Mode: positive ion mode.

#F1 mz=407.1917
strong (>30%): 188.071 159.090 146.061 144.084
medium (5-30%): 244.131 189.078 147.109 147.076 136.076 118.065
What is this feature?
Low-mass fragments fit 136.076 C8H10NO+, 118.065 C8H8N+. No formula scored well. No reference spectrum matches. Eluted at 146 s.

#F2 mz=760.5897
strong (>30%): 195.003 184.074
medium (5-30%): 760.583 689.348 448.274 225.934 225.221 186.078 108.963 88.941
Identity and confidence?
Probably PC 34:1, C42H82NO8P, as [M+H]+. A better scan would help confirm this. (p = 0.82). Eluted at 528 s.
Peak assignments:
760.583 = C42H83NO8P+ precursor
225.221 = C15H29O+
195.003 = C5H8O6P+

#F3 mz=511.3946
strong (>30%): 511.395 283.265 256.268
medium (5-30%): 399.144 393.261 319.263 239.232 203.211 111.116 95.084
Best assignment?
Low-mass fragments fit 111.116 C8H15+. No formula scored well. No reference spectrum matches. Eluted at 538 s.

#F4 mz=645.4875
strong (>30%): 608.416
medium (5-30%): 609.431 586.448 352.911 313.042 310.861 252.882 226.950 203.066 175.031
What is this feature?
No formula scored well. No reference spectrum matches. Eluted at 708 s.

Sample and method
Study organism: Homo sapiens
MS platform: maXis
Preparation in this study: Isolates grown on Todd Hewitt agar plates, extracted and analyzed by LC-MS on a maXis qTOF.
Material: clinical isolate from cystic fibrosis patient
Medium: Todd Hewitt agar
Dataset: CF Strains Todd Hewitt Agar
